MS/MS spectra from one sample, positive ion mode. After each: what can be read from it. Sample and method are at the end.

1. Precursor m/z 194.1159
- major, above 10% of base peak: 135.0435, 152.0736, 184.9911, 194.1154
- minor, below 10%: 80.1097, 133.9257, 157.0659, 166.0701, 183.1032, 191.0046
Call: Best ion formula, uncertain: C11H16NO2+. A better scan would help confirm this. Observed at 7.1 min.

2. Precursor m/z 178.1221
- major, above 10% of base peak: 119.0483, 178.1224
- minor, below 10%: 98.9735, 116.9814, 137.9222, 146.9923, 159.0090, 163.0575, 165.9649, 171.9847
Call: Best ion formula, uncertain: C11H16NO+. Observed at 7.1 min.

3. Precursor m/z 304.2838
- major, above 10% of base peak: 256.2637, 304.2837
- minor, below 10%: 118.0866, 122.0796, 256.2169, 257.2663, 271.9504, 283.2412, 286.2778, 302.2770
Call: [M+H]+ of C17H37NO3; a weak lead is N,N-bis(2-hydroxyethyl)tridecan-1-amine oxide, CCCCCCCCCCCCC[N+]([O-])(CCO)CCO or something close to it. (p = 0.52). Observed at 7.3 min.
Annotated peaks: 118.0866: C5H12NO2+; 122.0796: C4H12NO3+; 256.2637: C16H34NO+
Possible structures for C17H37NO3 [M+H]+ (probability): N,N-bis(2-hydroxyethyl)tridecan-1-amine oxide, CCCCCCCCCCCCC[N+]([O-])(CCO)CCO (40%); not listed (60%)

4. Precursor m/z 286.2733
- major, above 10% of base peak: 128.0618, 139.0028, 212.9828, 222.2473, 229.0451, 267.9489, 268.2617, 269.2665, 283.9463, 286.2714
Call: Ion formula C17H36NO2+; adduct and structure open. Observed at 7.3 min.

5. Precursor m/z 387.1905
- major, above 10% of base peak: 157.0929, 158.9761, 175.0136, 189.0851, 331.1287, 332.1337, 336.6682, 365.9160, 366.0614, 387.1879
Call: [M+H]+ of C21H26N2O5; a weak lead is C#CCCCCC(=O)NC(=O)CC(NC(=O)CCc1ccc(C)cc1)C(=O)O or something close to it. (p = 0.58). Observed at 7.4 min.
Annotated peaks: 189.0851: C7H13N2O4+; 331.1287: C17H19N2O5+; 387.1879: C21H27N2O5+ precursor
Possible structures for C21H26N2O5 [M+H]+ (probability): C#CCCCCC(=O)NC(=O)CC(NC(=O)CCc1ccc(C)cc1)C(=O)O (38%); not listed (62%)

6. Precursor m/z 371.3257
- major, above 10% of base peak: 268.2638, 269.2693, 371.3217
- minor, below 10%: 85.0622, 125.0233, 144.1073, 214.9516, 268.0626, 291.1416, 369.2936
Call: Best ion formula, uncertain: C21H43N2O3+. (p = 0.78). Observed at 7.6 min.
Annotated peaks: 125.0233: C6H5O3+; 268.2638: C17H34NO+; 371.3217: C21H43N2O3+ precursor

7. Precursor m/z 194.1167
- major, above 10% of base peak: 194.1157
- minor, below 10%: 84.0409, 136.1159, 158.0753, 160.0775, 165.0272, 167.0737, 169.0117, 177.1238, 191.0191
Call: Best ion formula, uncertain: C11H16NO2+. Observed at 7.6 min.

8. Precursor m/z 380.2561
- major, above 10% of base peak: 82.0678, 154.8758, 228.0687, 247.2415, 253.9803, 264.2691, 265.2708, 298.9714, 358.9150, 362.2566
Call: Best ion formula, uncertain: C18H39NO5P+. Some main peaks are unassigned, so the spectrum may be mixed. Observed at 7.6 min.

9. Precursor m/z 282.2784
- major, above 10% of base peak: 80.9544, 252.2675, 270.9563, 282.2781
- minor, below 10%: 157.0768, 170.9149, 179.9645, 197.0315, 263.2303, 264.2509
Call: Best ion formula, uncertain: C18H36NO+. Observed at 7.9 min.

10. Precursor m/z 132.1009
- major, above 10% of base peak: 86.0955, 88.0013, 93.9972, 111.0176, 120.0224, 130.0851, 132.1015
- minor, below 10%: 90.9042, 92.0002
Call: Best ion formula, uncertain: C6H14NO2+. (p = 0.62). Observed at 8.0 min.
Annotated peaks: 86.0955: C5H12N+; 132.1015: C6H14NO2+ precursor

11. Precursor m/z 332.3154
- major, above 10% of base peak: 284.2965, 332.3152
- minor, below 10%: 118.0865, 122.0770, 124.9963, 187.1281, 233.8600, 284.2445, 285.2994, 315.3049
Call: Ion formula C19H42NO3+; adduct and structure open. Observed at 8.1 min.

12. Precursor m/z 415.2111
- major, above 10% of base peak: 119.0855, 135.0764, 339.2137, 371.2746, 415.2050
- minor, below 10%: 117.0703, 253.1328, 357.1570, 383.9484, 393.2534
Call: Best ion formula, uncertain: C24H31O6+. (p = 0.87). Observed at 8.1 min.
Annotated peaks: 117.0703: C9H9+; 119.0855: C9H11+; 415.2050: C24H31O6+ precursor

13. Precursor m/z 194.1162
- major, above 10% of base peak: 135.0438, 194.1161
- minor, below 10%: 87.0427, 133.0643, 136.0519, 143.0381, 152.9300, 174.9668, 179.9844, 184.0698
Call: Best ion formula, uncertain: C11H16NO2+. A better scan would help confirm this. (p = 0.88). Observed at 8.1 min.
Annotated peaks: 87.0427: C4H7O2+; 133.0643: C9H9O+; 135.0438: C8H7O2+; 136.0519: C8H8O2+•; 194.1161: C11H16NO2+ precursor

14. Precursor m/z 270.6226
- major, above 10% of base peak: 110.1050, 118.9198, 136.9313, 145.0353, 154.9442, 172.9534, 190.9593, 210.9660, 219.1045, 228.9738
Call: Likely inorganic or metal-containing ion. A better scan would help confirm this. (p = 0.70). Observed at 8.2 min.

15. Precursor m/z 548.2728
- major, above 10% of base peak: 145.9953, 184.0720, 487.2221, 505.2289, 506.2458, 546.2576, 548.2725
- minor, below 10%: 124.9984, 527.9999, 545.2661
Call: Best ion formula, uncertain: C27H44NNaO7P+. This ion alone may not settle the call. (p = 0.75). Observed at 8.2 min.
Annotated peaks: 487.2221: C25H37NaO6P+; 505.2289: C25H39NaO7P+; 548.2725: C27H44NNaO7P+ precursor

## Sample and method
Organism: Mus musculus
Mass spectrometer: Bruker impact HD (Q-TOF)
Study design: Untargeted metabolomics of maternal and fetal samples from mice at embryonic day 15.5 in a maternal immune stimulation (MIA) pregnancy model.
Time: embryonic day 15.5
Dataset: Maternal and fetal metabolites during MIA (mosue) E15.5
Tags: pregnancy, microbiome, fetomaternal, E15.5
MassIVE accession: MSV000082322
